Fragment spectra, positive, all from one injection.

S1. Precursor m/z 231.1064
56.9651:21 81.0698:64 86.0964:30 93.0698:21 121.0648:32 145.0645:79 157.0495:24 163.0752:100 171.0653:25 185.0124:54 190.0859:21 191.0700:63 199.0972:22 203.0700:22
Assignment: Low-mass fragments fit 93.0698 C7H9+, 81.0698 C6H9+. Retention time: 1.9 min.

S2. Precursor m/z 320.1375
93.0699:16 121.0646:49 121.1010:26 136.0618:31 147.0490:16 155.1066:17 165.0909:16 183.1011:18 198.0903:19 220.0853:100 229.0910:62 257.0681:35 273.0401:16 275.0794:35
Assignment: Losses from the precursor: C2H7N to 275.0794. Low-mass fragments fit 165.0909 C10H13O2+, 155.1066 C9H15O2+, 136.0618 C5H6N5+, 121.1010 C9H13+, 121.0646 C8H9O+, 93.0699 C7H9+. Retention time: 2.4 min.

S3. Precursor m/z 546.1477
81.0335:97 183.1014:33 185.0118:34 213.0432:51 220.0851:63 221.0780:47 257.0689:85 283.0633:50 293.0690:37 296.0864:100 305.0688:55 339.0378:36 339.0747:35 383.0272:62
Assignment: Low-mass fragments fit 81.0335 C5H5O+. Retention time: 2.4 min.

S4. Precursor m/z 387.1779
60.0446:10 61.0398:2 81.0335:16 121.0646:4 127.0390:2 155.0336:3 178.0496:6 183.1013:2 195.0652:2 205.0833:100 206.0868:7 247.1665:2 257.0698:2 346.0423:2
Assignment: Low-mass fragments fit 81.0335 C5H5O+, 60.0446 C2H6NO+. Retention time: 2.4 min.

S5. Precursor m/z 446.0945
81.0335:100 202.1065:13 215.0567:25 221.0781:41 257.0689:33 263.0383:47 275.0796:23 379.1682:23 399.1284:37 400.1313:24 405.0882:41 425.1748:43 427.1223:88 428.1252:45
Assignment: Low-mass fragments fit 81.0335 C5H5O+. Retention time: 2.4 min.

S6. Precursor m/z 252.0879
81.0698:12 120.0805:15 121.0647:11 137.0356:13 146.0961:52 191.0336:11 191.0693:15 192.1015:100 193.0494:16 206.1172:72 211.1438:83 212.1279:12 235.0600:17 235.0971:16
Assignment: Low-mass fragments fit 146.0961 C10H12N+, 121.0647 C8H9O+, 120.0805 C8H10N+, 81.0698 C6H9+. Retention time: 2.8 min.

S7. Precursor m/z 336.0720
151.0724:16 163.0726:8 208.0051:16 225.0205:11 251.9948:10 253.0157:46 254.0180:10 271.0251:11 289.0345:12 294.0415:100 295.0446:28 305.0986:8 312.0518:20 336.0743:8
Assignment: Likely metal adduct ion. Confidence 0.57. Retention time: 2.8 min.

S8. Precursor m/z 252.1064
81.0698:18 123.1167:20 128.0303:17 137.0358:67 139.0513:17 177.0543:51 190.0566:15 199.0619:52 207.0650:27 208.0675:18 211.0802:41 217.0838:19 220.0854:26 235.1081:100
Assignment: Low-mass fragments fit 123.1167 C9H15+, 81.0698 C6H9+. Retention time: 3.0 min.

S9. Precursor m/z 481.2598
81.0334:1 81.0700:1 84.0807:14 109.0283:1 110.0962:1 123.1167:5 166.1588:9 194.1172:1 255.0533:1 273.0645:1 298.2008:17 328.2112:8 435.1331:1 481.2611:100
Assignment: Low-mass fragments fit 166.1588 C11H20N+, 123.1167 C9H15+, 110.0962 C7H12N+, 84.0807 C5H10N+, 81.0334 C5H5O+. Retention time: 3.0 min.

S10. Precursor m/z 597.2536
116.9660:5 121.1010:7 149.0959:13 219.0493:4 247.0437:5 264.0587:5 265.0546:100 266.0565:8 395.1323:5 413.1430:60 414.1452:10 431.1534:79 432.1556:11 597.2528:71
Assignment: Low-mass fragments fit 149.0959 C10H13O+, 121.1010 C9H13+. Retention time: 3.1 min.

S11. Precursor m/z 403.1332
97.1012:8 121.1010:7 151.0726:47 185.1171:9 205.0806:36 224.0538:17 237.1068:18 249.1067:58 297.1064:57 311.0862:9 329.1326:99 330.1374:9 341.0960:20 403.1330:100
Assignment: Losses from the precursor: C2H2O3 to 329.1326. Low-mass fragments fit 121.1010 C9H13+, 97.1012 C7H13+. Retention time: 3.3 min.

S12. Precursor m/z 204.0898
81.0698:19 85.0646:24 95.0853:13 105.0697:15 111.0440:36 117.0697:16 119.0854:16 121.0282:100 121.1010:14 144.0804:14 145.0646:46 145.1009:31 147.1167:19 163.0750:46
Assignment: Low-mass fragments fit 144.0804 C10H10N+, 95.0853 C7H11+, 85.0646 C5H9O+, 81.0698 C6H9+. Retention time: 3.4 min.

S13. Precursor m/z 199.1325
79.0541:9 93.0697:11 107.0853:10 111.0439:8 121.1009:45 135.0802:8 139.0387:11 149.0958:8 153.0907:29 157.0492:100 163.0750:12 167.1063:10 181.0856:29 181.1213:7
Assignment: C11H19O3+; most likely C11H18O3 as [M+H]+. No structure assigned. Retention time: 3.4 min.

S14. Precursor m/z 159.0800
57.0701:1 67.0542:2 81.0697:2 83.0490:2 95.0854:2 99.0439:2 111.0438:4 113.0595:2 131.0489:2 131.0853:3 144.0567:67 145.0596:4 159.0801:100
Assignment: C11H11O+; most likely C11H10O as [M+H]+. No structure assigned. Confidence 0.80. Retention time: 3.4 min.
Peak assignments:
  159.0801 C11H11O+ (precursor)
  144.0567 C10H8O+•
  131.0853 C10H11+

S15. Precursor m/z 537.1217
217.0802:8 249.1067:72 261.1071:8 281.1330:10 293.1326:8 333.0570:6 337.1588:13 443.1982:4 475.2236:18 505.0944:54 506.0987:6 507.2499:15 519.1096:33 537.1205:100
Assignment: Tentative composition C22H26NaO14+. This ion alone may not settle the call. Retention time: 3.5 min.

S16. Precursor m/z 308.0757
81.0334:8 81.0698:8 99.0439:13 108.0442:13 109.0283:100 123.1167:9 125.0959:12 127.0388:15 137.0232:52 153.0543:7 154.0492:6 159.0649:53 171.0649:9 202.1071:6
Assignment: Tentative composition C14H14NO7+. Confidence 0.78. Retention time: 3.7 min.
Peak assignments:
  171.0649 C8H11O4+
  154.0492 C7H8NO3+
  153.0543 C8H9O3+
  137.0232 C7H5O3+
  127.0388 C6H7O3+
  109.0283 C6H5O2+
  108.0442 C6H6NO+
  99.0439 C5H7O2+
  81.0698 C6H9+
  81.0334 C5H5O+

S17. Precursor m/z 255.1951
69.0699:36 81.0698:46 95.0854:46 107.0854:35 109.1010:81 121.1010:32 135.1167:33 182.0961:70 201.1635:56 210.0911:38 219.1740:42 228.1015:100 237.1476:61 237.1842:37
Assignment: Composition C15H27O3+; not identified further. Confidence 1.00. Retention time: 3.9 min.
Peak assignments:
  237.1842 C15H25O2+
  219.1740 C15H23O+
  201.1635 C15H21+
  135.1167 C10H15+
  121.1010 C9H13+
  109.1010 C8H13+
  107.0854 C8H11+
  95.0854 C7H11+
  81.0698 C6H9+
  69.0699 C5H9+

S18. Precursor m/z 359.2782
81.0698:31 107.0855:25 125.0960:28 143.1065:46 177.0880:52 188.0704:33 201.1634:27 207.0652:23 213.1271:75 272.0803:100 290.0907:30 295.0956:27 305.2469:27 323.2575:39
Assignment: Losses from the precursor: 2 H2O to 323.2575, 3 H2O to 305.2469. Low-mass fragments fit 143.1065 C8H15O2+, 125.0960 C8H13O+, 107.0855 C8H11+, 81.0698 C6H9+. Retention time: 4.1 min.

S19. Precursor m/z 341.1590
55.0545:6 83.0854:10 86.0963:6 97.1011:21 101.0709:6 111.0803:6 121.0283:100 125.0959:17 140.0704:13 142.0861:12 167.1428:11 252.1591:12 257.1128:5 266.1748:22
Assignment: Tentative composition C17H25O7+. Confidence 0.71. Retention time: 4.4 min.
Peak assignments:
  167.1428 C11H19O+
  125.0959 C8H13O+
  121.0283 C7H5O2+
  111.0803 C7H11O+
  97.1011 C7H13+
  83.0854 C6H11+
  55.0545 C4H7+

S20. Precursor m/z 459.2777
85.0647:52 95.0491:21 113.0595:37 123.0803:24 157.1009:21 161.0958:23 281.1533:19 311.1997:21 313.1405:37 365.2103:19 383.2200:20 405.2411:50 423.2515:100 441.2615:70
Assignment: Tentative composition C23H40NO8+. The selected precursor is its M+1 isotope peak. Confidence 0.54. Retention time: 4.4 min.

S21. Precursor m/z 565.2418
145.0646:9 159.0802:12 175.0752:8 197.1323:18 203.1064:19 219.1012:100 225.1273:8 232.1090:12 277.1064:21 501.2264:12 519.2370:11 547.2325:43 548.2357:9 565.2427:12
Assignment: Tentative composition C32H37O9+. Confidence 0.79. Retention time: 4.4 min.
Peak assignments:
  565.2427 C32H37O9+ (precursor)
  547.2325 C32H35O8+
  519.2370 C31H35O7+
  501.2264 C31H33O6+
  277.1064 C15H17O5+
  232.1090 C14H16O3+•
  225.1273 C16H17O+
  219.1012 C13H15O3+
  203.1064 C13H15O2+
  197.1323 C15H17+
  175.0752 C11H11O2+
  159.0802 C11H11O+
  145.0646 C10H9O+

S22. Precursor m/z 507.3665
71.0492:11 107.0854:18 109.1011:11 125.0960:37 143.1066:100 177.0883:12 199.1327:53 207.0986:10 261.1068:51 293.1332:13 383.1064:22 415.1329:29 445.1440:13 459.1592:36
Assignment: C30H51O6+; most likely C30H50O6 as [M+H]+. No structure assigned. Confidence 0.84. Retention time: 4.5 min.
Peak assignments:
  199.1327 C11H19O3+
  143.1066 C8H15O2+
  125.0960 C8H13O+
  109.1011 C8H13+
  107.0854 C8H11+
  71.0492 C4H7O+
Possible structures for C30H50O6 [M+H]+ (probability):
  CC(C)(O)C1CCC(C)(C2C(O)CC3(C)C4CC(O)C5C(C)(C)C(O)CCC56CC46CC(O)C23C)O1, p=0.21
  CC(C)(O)C1CCC(C)(C2C(O)CC3(C)C4CC(O)C5C(C)(C)C(O)C(O)CC56CC46CCC23C)O1, p=0.04
  none of these, p=0.75

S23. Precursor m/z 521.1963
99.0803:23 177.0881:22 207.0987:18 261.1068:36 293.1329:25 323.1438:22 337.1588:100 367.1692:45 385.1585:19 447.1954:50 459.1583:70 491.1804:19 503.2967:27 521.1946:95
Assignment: Losses from the precursor: C2H2O3 to 447.1954. Low-mass fragments fit 99.0803 C6H11O+. Retention time: 4.7 min.

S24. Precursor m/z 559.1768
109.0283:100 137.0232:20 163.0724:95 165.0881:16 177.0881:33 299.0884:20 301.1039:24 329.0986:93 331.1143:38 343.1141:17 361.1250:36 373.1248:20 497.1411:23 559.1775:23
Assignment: Low-mass fragments fit 109.0283 C6H5O2+. Tentative formulas, best first: C26H32NaO12+ (score 0.15, explains 97%). Retention time: 5.2 min.

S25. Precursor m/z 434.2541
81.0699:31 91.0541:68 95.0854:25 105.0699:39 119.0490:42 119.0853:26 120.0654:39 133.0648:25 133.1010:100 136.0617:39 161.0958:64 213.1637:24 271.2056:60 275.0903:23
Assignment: C24H36NO6+; most likely C24H35NO6 as [M+H]+. No structure assigned. A better scan would help confirm this. Confidence 0.70. Retention time: 5.3 min.
Peak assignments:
  275.0903 C15H15O5+
  271.2056 C19H27O+
  213.1637 C16H21+
  161.0958 C11H13O+
  133.1010 C10H13+
  133.0648 C9H9O+
  120.0654 C4H10NO3+
  119.0853 C9H11+
  119.0490 C8H7O+
  105.0699 C8H9+
  95.0854 C7H11+
  91.0541 C7H7+
  81.0699 C6H9+

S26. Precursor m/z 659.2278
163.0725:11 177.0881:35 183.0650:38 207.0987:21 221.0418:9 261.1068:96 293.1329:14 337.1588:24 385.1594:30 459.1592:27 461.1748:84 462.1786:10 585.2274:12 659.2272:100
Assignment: Losses from the precursor: C2H2O3 to 585.2274. Retention time: 5.4 min.

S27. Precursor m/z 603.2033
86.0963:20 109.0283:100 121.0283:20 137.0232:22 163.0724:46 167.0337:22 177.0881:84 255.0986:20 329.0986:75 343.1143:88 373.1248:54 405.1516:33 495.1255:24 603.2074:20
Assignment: Low-mass fragments fit 109.0283 C6H5O2+, 86.0963 C5H12N+. Retention time: 5.6 min.

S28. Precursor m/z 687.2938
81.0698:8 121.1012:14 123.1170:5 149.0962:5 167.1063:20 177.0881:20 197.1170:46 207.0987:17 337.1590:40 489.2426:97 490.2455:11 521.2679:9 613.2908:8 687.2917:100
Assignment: Low-mass fragments fit 149.0962 C10H13O+, 123.1170 C9H15+, 121.1012 C9H13+, 81.0698 C6H9+. Retention time: 6.0 min.

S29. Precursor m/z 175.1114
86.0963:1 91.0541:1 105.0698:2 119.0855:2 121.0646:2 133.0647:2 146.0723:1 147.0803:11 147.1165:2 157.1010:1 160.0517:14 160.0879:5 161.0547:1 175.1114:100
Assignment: Composition C12H15O+; not identified further. Confidence 0.95. Retention time: 6.3 min.
Peak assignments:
  175.1114 C12H15O+ (precursor)
  160.0879 C11H12O+•
  157.1010 C12H13+
  147.1165 C11H15+
  147.0803 C10H11O+
  133.0647 C9H9O+
  121.0646 C8H9O+
  119.0855 C9H11+
  105.0698 C8H9+
  91.0541 C7H7+

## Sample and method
Organism or sample type: Alternaria
Instrument: Q Exactive
Sample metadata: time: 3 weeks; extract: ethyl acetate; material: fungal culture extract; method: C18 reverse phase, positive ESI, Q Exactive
Dataset: Chemical and Genetic Fungal Diversity
Repository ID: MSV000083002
